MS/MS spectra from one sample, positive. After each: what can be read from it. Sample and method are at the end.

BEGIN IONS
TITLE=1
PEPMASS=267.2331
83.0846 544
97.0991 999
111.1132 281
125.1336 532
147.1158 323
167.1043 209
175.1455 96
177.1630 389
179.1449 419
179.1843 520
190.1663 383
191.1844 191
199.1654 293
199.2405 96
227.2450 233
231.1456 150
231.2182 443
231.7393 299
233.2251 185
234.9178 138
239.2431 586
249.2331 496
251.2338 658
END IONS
Fragments with one fitting formula: 125.1336 C9H17+, 83.0846 C6H11+. No confident formula. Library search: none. Retention time: 6.2 min.

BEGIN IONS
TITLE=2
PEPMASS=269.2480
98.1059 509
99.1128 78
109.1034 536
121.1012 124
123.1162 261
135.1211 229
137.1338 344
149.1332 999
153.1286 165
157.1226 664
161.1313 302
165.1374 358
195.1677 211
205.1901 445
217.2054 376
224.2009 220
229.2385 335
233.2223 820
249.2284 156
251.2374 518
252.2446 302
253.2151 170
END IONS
Ion formula probably C17H33O2+. Some main peaks are unassigned, so the spectrum may be mixed. Retention time: 6.1 min.

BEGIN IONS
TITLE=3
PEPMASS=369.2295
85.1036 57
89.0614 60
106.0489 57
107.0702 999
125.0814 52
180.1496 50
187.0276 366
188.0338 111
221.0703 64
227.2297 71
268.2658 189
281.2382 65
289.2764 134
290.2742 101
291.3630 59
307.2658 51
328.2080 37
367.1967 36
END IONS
Fragments with one fitting formula: 107.0702 C4H11O3+, 106.0489 C3H8NO3+. No confident formula. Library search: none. Retention time: 6.1 min.

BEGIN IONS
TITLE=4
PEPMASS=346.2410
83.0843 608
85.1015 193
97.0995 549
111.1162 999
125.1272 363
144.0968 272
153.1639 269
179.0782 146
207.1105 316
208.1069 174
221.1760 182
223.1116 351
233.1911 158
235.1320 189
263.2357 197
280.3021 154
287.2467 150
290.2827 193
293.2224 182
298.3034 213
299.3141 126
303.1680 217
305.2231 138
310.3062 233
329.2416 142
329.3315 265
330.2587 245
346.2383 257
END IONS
Ion formula probably C18H36NO3S+. Retention time: 6.0 min.

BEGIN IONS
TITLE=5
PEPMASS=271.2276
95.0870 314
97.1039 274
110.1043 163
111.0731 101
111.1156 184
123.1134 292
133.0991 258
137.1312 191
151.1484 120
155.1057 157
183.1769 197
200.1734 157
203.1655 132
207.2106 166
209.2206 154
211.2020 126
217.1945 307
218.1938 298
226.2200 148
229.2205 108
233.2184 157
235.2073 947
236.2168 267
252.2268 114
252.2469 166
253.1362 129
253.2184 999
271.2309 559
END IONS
Losses from the precursor: H2O to 253.2184, 2 H2O to 235.2073, 3 H2O to 217.1945, CH2O2 + H2O to 207.2106. Fragments with one fitting formula: 151.1484 C11H19+, 111.1156 C8H15+. No confident formula. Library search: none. Retention time: 6.2 min.

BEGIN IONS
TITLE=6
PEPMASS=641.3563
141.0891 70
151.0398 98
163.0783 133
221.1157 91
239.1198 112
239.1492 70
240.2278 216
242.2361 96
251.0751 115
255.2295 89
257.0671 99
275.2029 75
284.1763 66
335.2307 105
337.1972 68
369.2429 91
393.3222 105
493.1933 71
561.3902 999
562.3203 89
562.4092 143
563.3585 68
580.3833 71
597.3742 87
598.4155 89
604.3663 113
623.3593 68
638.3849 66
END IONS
Ion formula probably C28H58NaO12S+. Another ion of the same compound would help confirm this. Some main peaks are unassigned, so the spectrum may be mixed. Retention time: 6.1 min.

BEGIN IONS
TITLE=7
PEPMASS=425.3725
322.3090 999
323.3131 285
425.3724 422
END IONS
[M+H]+ of C25H48N2O3; a weak lead is CCCCCCCCC=CCCCCCCCC(=O)NCCC[N+](C)(C)CC(=O)[O-] or something close to it. Retention time: 6.0 min.
Possible structures for C25H48N2O3 [M+H]+ (probability): CCCCCCCCC=CCCCCCCCC(=O)NCCC[N+](C)(C)CC(=O)[O-], p=0.69; not listed, p=0.31
Peak formulas, by exact mass: m/z 425.3724 C25H49N2O3+ precursor; m/z 322.3090 C21H40NO+

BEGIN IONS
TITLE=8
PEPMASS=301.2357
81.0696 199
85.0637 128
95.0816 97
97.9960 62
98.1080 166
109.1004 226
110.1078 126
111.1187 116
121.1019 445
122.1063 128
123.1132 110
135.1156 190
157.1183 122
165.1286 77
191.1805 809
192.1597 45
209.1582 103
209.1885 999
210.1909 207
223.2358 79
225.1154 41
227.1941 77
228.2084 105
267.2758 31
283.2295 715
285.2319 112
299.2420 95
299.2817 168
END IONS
Ion C17H33O4+, likely [M+H]+ of C17H32O4; structure open. Retention time: 6.0 min.
Peak formulas, by exact mass: m/z 209.1885 C14H25O+; m/z 191.1805 C14H23+; m/z 135.1156 C10H15+; m/z 121.1019 C9H13+; m/z 109.1004 C8H13+; m/z 85.0637 C5H9O+; m/z 81.0696 C6H9+

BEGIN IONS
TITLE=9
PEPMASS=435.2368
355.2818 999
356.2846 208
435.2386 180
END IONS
Ion C19H40NaO7S+, likely [M+Na]+ of C19H40O7S; structure open. Retention time: 6.2 min.
Possible structures for C19H40O7S [M+Na]+ (probability): 2-[2-(2-tridecoxyethoxy)ethoxy]ethyl hydrogen sulfate, CCCCCCCCCCCCCOCCOCCOCCOS(=O)(=O)O, p=0.40; not listed, p=0.60
Peak formulas, by exact mass: m/z 435.2386 C19H40NaO7S+ precursor; m/z 355.2818 C19H40NaO4+

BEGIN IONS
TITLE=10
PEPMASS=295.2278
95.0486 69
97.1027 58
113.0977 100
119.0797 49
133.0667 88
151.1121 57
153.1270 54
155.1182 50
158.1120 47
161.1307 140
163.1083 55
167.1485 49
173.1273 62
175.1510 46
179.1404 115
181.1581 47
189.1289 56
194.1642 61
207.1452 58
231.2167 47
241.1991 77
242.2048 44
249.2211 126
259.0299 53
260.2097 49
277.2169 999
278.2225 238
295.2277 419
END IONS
Ion C18H31O3+, likely [M+H]+ of C18H30O3; structure open. Retention time: 6.1 min.
Peak formulas, by exact mass: m/z 295.2277 C18H31O3+ precursor; m/z 277.2169 C18H29O2+; m/z 249.2211 C17H29O+; m/z 181.1581 C12H21O+; m/z 153.1270 C10H17O+; m/z 151.1121 C10H15O+; m/z 95.0486 C6H7O+

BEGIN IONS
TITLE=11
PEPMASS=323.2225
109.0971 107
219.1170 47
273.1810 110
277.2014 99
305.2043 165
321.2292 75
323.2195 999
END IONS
Ion formula probably C19H31O4+. A better scan would help confirm this. Retention time: 6.1 min.

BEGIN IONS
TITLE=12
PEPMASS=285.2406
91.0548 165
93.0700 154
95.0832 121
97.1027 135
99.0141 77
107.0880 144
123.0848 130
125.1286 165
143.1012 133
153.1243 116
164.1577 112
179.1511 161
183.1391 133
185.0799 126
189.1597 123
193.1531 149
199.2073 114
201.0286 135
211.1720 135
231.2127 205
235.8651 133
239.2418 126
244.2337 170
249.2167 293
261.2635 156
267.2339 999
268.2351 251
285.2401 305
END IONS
Ion formula probably C17H33O3+. Retention time: 6.2 min.

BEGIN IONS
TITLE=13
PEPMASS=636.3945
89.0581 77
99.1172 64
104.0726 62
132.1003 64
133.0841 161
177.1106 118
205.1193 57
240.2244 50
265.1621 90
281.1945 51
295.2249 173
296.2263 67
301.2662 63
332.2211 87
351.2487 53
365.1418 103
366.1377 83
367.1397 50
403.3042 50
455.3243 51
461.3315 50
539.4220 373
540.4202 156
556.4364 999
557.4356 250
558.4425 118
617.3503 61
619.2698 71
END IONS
Ion formula probably C28H62NO12S+. A better scan would help confirm this. Retention time: 6.1 min.

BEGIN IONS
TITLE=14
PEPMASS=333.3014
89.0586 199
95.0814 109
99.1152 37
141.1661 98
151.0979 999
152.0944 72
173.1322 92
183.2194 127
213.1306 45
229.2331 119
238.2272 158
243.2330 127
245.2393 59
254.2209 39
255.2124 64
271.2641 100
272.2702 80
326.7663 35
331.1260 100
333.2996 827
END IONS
Ion formula probably C19H41O4+. A better scan would help confirm this. Retention time: 6.2 min.

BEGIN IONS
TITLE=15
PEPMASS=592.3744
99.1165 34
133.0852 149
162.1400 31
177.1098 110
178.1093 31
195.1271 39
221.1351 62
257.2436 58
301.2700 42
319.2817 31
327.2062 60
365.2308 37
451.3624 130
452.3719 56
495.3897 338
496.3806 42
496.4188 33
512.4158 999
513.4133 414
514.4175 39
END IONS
Ion formula probably C26H58NO11S+. Retention time: 6.0 min.

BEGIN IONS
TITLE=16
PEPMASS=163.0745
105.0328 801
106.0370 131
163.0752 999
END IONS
Ion formula C10H11O2+; adduct and structure open. Possibly formed in the source. Retention time: 6.1 min.
Peak formulas, by exact mass: m/z 163.0752 C10H11O2+ precursor; m/z 105.0328 C7H5O+

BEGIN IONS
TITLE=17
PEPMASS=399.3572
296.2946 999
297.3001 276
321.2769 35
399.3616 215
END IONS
Likely pendecamaine, CCCCCCCCCCCCCCCC(=O)NCCC[N+](C)(C)CC(=O)[O-] or a close isomer (C23H46N2O3, [M+H]+). Retention time: 6.0 min.
Possible structures for C23H46N2O3 [M+H]+ (probability): pendecamaine, CCCCCCCCCCCCCCCC(=O)NCCC[N+](C)(C)CC(=O)[O-], p=0.80; not listed, p=0.20
Peak formulas, by exact mass: m/z 399.3616 C23H47N2O3+ precursor; m/z 296.2946 C19H38NO+

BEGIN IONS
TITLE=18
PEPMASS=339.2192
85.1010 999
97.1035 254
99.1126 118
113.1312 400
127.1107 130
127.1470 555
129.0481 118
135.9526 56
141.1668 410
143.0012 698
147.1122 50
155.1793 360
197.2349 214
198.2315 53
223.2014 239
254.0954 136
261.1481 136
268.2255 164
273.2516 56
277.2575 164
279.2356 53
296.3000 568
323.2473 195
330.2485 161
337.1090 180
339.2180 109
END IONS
Ion formula probably C16H35O5S+. Likely class: Organic sulfuric acids and derivatives. Retention time: 6.3 min.
Possible structures for C16H34O5S [M+H]+ (probability): 2-tetradecoxyethyl hydrogen sulfate, CCCCCCCCCCCCCCOCCOS(=O)(=O)O, p=0.38; 2-tetradecan-2-yloxyethyl hydrogen sulfate, CCCCCCCCCCCCC(C)OCCOS(=O)(=O)O, p=0.06; 2,4-dimethyldodecyl ethoxy sulfate, CCCCCCCCC(C)CC(C)COS(=O)(=O)OOCC, p=0.04; not listed, p=0.52
Peak formulas, by exact mass: m/z 339.2180 C16H35O5S+ precursor; m/z 155.1793 C11H23+; m/z 143.0012 C2H7O5S+; m/z 127.1470 C9H19+; m/z 127.1107 C8H15O+; m/z 113.1312 C8H17+; m/z 85.1010 C6H13+

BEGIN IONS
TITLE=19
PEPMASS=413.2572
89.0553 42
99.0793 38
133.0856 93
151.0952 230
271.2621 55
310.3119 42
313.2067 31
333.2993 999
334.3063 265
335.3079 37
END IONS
[M+H]+ of C19H40O7S; a weak lead is 2-[2-(2-tridecoxyethoxy)ethoxy]ethyl hydrogen sulfate, CCCCCCCCCCCCCOCCOCCOCCOS(=O)(=O)O or something close to it. Retention time: 6.2 min.
Possible structures for C19H40O7S [M+H]+ (probability): 2-[2-(2-tridecoxyethoxy)ethoxy]ethyl hydrogen sulfate, CCCCCCCCCCCCCOCCOCCOCCOS(=O)(=O)O, p=0.58; not listed, p=0.42
Peak formulas, by exact mass: m/z 333.2993 C19H41O4+; m/z 271.2621 C17H35O2+; m/z 151.0952 C6H15O4+; m/z 133.0856 C6H13O3+

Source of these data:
Organism: Homo sapiens
Instrument: maXis
Preparation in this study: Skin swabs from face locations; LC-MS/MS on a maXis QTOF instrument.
Time: day 14, 0 hours after use
Treatment: Colgate facial cleanser
Material: facial skin swab
Data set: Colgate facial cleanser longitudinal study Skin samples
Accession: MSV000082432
